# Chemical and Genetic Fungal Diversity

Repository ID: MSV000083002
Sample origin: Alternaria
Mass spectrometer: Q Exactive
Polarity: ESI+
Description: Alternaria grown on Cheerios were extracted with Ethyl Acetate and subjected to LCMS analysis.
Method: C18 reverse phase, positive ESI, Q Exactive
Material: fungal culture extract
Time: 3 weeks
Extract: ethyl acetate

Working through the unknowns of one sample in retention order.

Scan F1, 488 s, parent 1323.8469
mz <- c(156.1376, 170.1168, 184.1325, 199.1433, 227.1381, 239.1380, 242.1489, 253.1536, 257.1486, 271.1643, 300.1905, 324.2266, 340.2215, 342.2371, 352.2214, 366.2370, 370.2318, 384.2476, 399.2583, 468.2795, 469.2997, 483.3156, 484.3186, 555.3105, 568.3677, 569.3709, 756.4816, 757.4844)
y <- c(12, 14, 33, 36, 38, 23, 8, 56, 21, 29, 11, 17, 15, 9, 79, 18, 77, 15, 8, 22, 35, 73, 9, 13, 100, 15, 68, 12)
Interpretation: Low-mass fragments fit 170.1168 C9H16NO2+, 156.1376 C9H18NO+.

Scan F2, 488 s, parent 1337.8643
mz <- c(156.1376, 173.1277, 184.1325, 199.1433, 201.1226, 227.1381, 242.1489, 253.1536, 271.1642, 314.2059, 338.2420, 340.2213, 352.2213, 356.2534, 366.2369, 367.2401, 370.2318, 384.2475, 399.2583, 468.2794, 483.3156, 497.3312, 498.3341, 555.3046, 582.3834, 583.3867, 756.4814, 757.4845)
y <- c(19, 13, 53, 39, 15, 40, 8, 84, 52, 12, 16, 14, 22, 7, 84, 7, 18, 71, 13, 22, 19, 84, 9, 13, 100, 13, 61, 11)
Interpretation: Low-mass fragments fit 173.1277 C8H17N2O2+, 156.1376 C9H18NO+.

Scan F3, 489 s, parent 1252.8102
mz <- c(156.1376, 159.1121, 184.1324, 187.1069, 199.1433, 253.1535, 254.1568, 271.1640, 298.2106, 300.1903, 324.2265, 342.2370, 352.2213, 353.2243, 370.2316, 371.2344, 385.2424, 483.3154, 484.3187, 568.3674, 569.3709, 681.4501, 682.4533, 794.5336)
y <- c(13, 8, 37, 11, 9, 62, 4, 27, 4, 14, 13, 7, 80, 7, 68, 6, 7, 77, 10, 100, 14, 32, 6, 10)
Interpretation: Low-mass fragments fit 159.1121 C7H15N2O2+, 156.1376 C9H18NO+.

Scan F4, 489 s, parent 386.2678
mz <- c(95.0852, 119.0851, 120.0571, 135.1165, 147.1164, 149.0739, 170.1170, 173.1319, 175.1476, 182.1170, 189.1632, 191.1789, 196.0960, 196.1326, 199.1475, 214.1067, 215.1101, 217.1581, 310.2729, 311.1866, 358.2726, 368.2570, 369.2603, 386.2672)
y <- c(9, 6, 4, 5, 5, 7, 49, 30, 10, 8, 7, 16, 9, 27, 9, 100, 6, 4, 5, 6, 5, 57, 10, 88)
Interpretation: Ion C24H36NO3+, likely [M+H]+ of C24H35NO3; structure open. (p = 0.92).
Fragment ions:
- 386.2672: precursor
- 368.2570: C24H34NO2+ (H2O lost)
- 358.2726: C23H36NO2+ (CO lost)
- 217.1581: C15H21O+
- 199.1475: C15H19+
- 196.1326: C11H18NO2+
- 196.0960: C10H14NO3+
- 191.1789: C14H23+
- 189.1632: C14H21+
- 182.1170: C10H16NO2+
- 175.1476: C13H19+
- 173.1319: C13H17+
- 170.1170: C9H16NO2+
- 147.1164: C11H15+
- 135.1165: C10H15+
- 119.0851: C9H11+
- 95.0852: C7H11+

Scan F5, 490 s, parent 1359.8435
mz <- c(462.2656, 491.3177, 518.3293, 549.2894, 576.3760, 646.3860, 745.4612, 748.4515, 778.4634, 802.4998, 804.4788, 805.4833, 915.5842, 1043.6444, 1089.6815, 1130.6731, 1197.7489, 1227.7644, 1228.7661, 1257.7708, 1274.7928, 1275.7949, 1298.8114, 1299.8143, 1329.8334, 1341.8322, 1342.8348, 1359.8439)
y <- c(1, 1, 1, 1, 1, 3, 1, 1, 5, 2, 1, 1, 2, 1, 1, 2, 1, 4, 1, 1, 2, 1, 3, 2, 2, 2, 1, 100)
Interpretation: Neutral losses: H2O to 1341.8322, CH2O to 1329.8334.

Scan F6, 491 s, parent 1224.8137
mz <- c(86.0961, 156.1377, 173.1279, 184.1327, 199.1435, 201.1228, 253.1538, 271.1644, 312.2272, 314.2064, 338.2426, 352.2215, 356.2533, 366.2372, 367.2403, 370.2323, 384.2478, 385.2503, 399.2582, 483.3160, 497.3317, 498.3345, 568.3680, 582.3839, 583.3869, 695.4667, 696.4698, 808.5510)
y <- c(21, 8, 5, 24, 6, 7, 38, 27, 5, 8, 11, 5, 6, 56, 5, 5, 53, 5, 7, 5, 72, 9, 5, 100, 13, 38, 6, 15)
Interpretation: Low-mass fragments fit 173.1279 C8H17N2O2+, 156.1377 C9H18NO+, 86.0961 C5H12N+. Often a marker: 86.0961 (leucine or isoleucine immonium); isomers are possible.

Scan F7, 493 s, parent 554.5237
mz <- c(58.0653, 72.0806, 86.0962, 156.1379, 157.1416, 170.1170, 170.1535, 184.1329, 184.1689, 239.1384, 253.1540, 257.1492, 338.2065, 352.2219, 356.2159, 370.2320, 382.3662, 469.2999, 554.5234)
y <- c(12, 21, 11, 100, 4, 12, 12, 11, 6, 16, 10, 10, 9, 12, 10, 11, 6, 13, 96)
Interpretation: Ranked ion formulas (unconfirmed): C33H68N3O3+ (score 0.88, explains 66%). If right, neutral C33H67N3O3, [M+H]+. If C33H68N3O3+: fragment formulas: 382.3662 C24H48NO2+, 184.1689 C11H22NO+, 184.1329 C10H18NO2+, 170.1535 C10H20NO+, 170.1170 C9H16NO2+, 156.1379 C9H18NO+, 86.0962 C5H12N+, 72.0806 C4H10N+, 58.0653 C3H8N+.

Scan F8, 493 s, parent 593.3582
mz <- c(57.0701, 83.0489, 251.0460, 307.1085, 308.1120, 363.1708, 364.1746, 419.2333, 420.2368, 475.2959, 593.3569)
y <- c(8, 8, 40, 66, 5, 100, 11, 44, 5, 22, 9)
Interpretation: Low-mass fragments fit 83.0489 C5H7O+, 57.0701 C4H9+.

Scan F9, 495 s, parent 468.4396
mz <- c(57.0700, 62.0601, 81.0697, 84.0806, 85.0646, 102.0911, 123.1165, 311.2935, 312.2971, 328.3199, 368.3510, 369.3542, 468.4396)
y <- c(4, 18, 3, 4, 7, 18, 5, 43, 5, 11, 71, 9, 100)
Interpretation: [M+H]+ of C29H57NO3; probably CCCCCCCCCCCCCCCCCC(=O)OCCN1C(C)(C)CC(O)CC1(C)C or a near isomer. Likely class: Fatty Acyls. (p = 0.71).
Structure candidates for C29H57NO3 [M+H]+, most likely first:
- CCCCCCCCCCCCCCCCCC(=O)OCCN1C(C)(C)CC(O)CC1(C)C 71%
- something else 29%
Fragment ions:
- 468.4396: precursor
- 368.3510: C23H46NO2+
- 328.3199: C20H42NO2+
- 311.2935: C20H39O2+
- 123.1165: C9H15+
- 102.0911: C5H12NO+
- 85.0646: C5H9O+
- 84.0806: C5H10N+
- 81.0697: C6H9+
- 62.0601: C2H8NO+
- 57.0700: C4H9+

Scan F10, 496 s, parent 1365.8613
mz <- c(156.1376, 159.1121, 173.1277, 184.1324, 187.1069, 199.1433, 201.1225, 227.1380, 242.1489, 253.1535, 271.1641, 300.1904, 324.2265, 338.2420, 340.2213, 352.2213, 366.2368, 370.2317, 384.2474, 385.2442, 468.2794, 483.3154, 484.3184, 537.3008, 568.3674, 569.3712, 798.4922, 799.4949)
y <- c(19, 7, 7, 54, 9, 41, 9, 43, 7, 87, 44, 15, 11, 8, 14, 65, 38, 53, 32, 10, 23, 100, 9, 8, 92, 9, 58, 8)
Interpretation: Low-mass fragments fit 173.1277 C8H17N2O2+, 159.1121 C7H15N2O2+, 156.1376 C9H18NO+.

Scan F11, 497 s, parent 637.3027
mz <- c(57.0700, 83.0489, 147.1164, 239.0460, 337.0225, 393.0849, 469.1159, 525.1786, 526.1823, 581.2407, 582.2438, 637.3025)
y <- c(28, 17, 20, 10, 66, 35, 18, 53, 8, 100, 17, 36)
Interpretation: Ion formula probably C33H51O8P2+. (p = 0.58).
Structure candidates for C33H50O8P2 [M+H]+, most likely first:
- CC(C)(C)c1ccc(OP2(=O)OCC3(CO2)COP(=O)(Oc2ccc(C(C)(C)C)cc2C(C)(C)C)OC3)c(C(C)(C)C)c1 47%
- something else 53%
Fragment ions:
- 637.3025: precursor
- 581.2407: C29H43O8P2+ (C4H8 lost)
- 525.1786: C25H35O8P2+
- 469.1159: C21H27O8P2+
- 393.0849: C15H23O8P2+
- 337.0225: C11H15O8P2+
- 239.0460: C11H12O4P+
- 147.1164: C11H15+
- 83.0489: C5H7O+
- 57.0700: C4H9+

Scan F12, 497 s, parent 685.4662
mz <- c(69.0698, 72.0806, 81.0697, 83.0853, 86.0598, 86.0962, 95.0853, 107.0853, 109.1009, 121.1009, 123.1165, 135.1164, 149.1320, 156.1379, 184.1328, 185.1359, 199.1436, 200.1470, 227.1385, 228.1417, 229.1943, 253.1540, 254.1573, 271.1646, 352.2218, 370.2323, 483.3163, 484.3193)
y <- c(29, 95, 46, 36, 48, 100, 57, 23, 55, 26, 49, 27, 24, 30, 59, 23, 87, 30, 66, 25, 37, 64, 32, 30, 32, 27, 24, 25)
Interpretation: Low-mass fragments fit 156.1379 C9H18NO+, 149.1320 C11H17+, 135.1164 C10H15+, 123.1165 C9H15+, 109.1009 C8H13+, 107.0853 C8H11+, 95.0853 C7H11+, 86.0962 C5H12N+, 86.0598 C4H8NO+, 83.0853 C6H11+, 81.0697 C6H9+, 72.0806 C4H10N+, 69.0698 C5H9+. Often a marker: 86.0962 (leucine or isoleucine immonium); isomers are possible.

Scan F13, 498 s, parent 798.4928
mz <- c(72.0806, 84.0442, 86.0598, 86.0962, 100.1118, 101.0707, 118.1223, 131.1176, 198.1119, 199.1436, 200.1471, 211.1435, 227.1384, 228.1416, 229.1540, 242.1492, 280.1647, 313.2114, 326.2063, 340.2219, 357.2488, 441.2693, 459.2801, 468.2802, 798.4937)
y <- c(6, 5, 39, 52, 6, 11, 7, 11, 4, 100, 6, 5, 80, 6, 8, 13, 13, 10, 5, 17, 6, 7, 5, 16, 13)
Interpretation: Ion C38H68N7O11+, likely [M+H]+ of C38H67N7O11; structure open. (p = 0.80).
Fragment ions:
- 798.4937: precursor
- 357.2488: C17H33N4O4+
- 340.2219: C17H30N3O4+
- 326.2063: C16H28N3O4+
- 313.2114: C16H29N2O4+
- 280.1647: C14H22N3O3+
- 242.1492: C11H20N3O3+
- 229.1540: C11H21N2O3+
- 227.1384: C11H19N2O3+
- 211.1435: C11H19N2O2+
- 199.1436: C10H19N2O2+
- 198.1119: C10H16NO3+
- 131.1176: C6H15N2O+
- 118.1223: C6H16NO+
- 101.0707: C4H9N2O+
- 100.1118: C6H14N+
- 86.0962: C5H12N+
- 86.0598: C4H8NO+
- 84.0442: C4H6NO+
- 72.0806: C4H10N+

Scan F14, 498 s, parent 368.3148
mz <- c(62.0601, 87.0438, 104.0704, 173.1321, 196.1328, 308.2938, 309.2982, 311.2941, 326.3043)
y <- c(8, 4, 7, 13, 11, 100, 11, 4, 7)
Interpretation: [M+H]+ of C22H41NO3; a weak lead is 2-[[(Z)-octadec-9-enoyl]amino]ethyl acetate, CCCCCCCCC=CCCCCCCCC(=O)NCCOC(C)=O or something close to it. Likely class: Fatty Acyls. (p = 0.60).
Structure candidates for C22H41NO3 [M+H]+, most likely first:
- 2-[[(Z)-octadec-9-enoyl]amino]ethyl acetate, CCCCCCCCC=CCCCCCCCC(=O)NCCOC(C)=O 60%
- something else 40%
Fragment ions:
- 326.3043: C20H40NO2+ (C2H2O lost)
- 311.2941: C20H39O2+ (C2H3NO lost)
- 308.2938: C20H38NO+ (C2H4O2 lost)
- 196.1328: C11H18NO2+
- 173.1321: C13H17+
- 104.0704: C4H10NO2+
- 87.0438: C4H7O2+
- 62.0601: C2H8NO+

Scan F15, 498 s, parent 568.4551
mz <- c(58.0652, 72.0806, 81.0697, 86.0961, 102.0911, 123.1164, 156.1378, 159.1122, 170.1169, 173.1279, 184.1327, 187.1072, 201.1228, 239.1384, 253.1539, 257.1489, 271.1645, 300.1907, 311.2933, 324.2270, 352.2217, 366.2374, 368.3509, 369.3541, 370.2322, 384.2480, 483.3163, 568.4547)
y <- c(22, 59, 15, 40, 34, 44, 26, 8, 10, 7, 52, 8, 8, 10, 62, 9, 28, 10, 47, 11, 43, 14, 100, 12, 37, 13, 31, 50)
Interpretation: Ion C33H62NO6+, likely [M+H]+ of C33H61NO6; structure open. Likely class: Fatty Acyls. This scan alone may not settle the call. (p = 0.88).
Structure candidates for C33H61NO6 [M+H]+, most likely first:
- CCCCCCCCCCCCCCCCCC(=O)OCCN1C(C)(C)CC(OC(=O)CCC(=O)O)CC1(C)C (in silico) 18%
- something else 82%
Fragment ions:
- 568.4547: precursor
- 368.3509: C23H46NO2+
- 311.2933: C20H39O2+
- 184.1327: C10H18NO2+
- 170.1169: C9H16NO2+
- 156.1378: C9H18NO+
- 123.1164: C9H15+
- 102.0911: C5H12NO+
- 86.0961: C5H12N+
- 81.0697: C6H9+
- 72.0806: C4H10N+
- 58.0652: C3H8N+

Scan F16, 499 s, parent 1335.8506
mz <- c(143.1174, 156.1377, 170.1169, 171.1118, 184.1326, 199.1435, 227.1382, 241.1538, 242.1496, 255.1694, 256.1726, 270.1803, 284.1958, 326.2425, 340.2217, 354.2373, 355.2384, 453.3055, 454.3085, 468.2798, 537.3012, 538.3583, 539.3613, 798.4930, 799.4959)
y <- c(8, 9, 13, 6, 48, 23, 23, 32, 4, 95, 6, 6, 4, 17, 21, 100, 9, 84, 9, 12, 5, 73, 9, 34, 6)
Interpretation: Low-mass fragments fit 170.1169 C9H16NO2+, 156.1377 C9H18NO+, 143.1174 C7H15N2O+.

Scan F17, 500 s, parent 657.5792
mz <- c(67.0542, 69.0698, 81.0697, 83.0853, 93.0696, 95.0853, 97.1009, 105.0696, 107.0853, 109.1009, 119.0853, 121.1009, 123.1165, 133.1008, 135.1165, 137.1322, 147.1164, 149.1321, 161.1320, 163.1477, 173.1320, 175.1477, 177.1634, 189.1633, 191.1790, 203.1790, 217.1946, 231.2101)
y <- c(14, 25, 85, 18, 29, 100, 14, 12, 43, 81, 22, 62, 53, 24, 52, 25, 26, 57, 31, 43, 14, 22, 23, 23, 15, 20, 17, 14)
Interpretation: Ranked ion formulas (unconfirmed): C43H77O4+ (score 0.86, explains 100%). If right, neutral C43H76O4, [M+H]+. If C43H77O4+: fragments: 231.2101 C17H27+, 217.1946 C16H25+, 203.1790 C15H23+, 191.1790 C14H23+, 189.1633 C14H21+, 177.1634 C13H21+, 175.1477 C13H19+, 173.1320 C13H17+, 163.1477 C12H19+, 161.1320 C12H17+, 149.1321 C11H17+, 147.1164 C11H15+, 137.1322 C10H17+, 135.1165 C10H15+, 133.1008 C10H13+, 123.1165 C9H15+, 119.0853 C9H11+, 109.1009 C8H13+, 107.0853 C8H11+, 105.0696 C8H9+, 97.1009 C7H13+, 95.0853 C7H11+, 93.0696 C7H9+, 83.0853 C6H11+, 81.0697 C6H9+, 69.0698 C5H9+, 67.0542 C5H7+.

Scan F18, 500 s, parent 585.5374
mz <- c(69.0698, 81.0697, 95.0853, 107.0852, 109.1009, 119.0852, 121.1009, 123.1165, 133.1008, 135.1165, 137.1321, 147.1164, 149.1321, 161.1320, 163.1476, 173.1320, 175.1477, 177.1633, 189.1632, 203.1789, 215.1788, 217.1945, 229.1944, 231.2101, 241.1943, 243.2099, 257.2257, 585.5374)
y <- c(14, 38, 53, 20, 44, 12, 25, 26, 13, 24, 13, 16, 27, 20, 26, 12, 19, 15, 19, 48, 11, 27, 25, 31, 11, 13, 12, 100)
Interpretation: Ranked ion formulas (unconfirmed): C43H69+ (score 0.82, explains 100%). If C43H69+: assigned ions: 257.2257 C19H29+, 243.2099 C18H27+, 241.1943 C18H25+, 231.2101 C17H27+, 229.1944 C17H25+, 217.1945 C16H25+, 215.1788 C16H23+, 203.1789 C15H23+, 189.1632 C14H21+, 177.1633 C13H21+, 175.1477 C13H19+, 173.1320 C13H17+, 163.1476 C12H19+, 161.1320 C12H17+, 149.1321 C11H17+, 147.1164 C11H15+, 137.1321 C10H17+, 135.1165 C10H15+, 133.1008 C10H13+, 123.1165 C9H15+, 119.0852 C9H11+, 109.1009 C8H13+, 107.0852 C8H11+, 95.0853 C7H11+, 81.0697 C6H9+, 69.0698 C5H9+.

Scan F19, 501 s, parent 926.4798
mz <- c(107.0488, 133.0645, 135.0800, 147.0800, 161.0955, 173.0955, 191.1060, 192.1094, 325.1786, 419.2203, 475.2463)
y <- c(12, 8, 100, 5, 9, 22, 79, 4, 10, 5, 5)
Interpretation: [M+NH4]+ of C57H64O10; best candidate, uncertain: CC(C)(c1ccc(OCC(O)COc2ccc(C(C)(C)c3ccc(OCC4CO4)cc3)cc2)cc1)c1ccc(OCC(O)COc2ccc(C(C)(C)c3ccc(OCC4CO4)cc3)cc2)cc1. Likely class: Benzene and substituted derivatives. (p = 0.65).
Structure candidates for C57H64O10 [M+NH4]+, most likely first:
- CC(C)(c1ccc(OCC(O)COc2ccc(C(C)(C)c3ccc(OCC4CO4)cc3)cc2)cc1)c1ccc(OCC(O)COc2ccc(C(C)(C)c3ccc(OCC4CO4)cc3)cc2)cc1 65%
- something else 35%
Fragment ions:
- 475.2463: C30H35O5+
- 419.2203: C27H31O4+
- 325.1786: C21H25O3+
- 191.1060: C12H15O2+
- 173.0955: C12H13O+
- 161.0955: C11H13O+
- 147.0800: C10H11O+
- 135.0800: C9H11O+
- 133.0645: C9H9O+
- 107.0488: C7H7O+
